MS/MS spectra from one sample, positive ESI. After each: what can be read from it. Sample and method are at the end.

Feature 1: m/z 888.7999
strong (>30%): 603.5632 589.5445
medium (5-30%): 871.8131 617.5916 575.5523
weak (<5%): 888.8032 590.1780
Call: Best ion formula, uncertain: C56H106NO6+. Confidence 0.75. Eluted at 68.0 min.
Assigned peaks: m/z 589.5445 C38H71NO3+•; m/z 888.8032 C56H106NO6+ (precursor)

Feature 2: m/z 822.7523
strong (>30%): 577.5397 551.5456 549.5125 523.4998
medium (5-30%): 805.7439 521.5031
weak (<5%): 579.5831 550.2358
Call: Best ion formula, uncertain: C51H100NO6+. Confidence 0.70. Eluted at 68.3 min.

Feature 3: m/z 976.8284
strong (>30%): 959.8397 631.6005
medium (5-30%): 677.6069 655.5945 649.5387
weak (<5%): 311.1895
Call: Best ion formula, uncertain: C63H110NO6+. Eluted at 68.2 min.
Assigned peaks: m/z 631.6005 C42H79O3+; m/z 649.5387 C40H73O6+; m/z 677.6069 C43H81O5+

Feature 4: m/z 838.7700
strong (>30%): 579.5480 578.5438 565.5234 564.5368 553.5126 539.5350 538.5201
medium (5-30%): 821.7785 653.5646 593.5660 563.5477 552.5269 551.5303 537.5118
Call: Best ion formula, uncertain: C52H102NO6+. The selected precursor is its M+2 isotope peak. Eluted at 68.4 min.

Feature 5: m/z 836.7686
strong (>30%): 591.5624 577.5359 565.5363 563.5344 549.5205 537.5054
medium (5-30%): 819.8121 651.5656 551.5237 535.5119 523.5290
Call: Best ion formula, uncertain: C52H102NO6+. A better scan would help confirm this. Eluted at 68.1 min.

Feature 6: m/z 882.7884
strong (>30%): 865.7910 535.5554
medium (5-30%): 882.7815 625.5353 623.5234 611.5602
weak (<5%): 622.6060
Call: Best ion formula, uncertain: C57H104NO5+. A better scan would help confirm this. Confidence 0.75. Eluted at 68.1 min.
Assigned peaks: m/z 611.5602 C38H75O5+; m/z 623.5234 C41H69NO3+•; m/z 865.7910 C57H103NO4+•; m/z 882.7815 C57H104NO5+ (precursor)

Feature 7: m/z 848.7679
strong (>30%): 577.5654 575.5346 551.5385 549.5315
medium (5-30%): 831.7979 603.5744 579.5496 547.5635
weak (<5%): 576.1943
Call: Best ion formula, uncertain: C53H102NO6+. Eluted at 68.3 min.

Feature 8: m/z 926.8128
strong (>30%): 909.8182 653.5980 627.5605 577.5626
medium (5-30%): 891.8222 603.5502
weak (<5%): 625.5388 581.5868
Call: Best ion formula, uncertain: C59H108NO6+. Confidence 0.74. Eluted at 68.3 min.
Assigned peaks: m/z 581.5868 C38H77O3+; m/z 625.5388 C38H73O6+; m/z 627.5605 C41H73NO3+•; m/z 909.8182 C59H107NO5+•

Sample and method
Source: Homo sapiens
Mass spectrometer: LTQ Orbitrap Velos
Preparation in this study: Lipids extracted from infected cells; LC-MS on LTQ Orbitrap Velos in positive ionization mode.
Treatment: icSARS-CoV delta ORF6 mutant infection
Material: cells
Strain: 2B4
Dose: MOI 5
Time: 60 h post-infection
Method: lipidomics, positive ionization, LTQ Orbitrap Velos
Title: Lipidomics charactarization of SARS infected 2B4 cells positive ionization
Tags: proteomics
Repository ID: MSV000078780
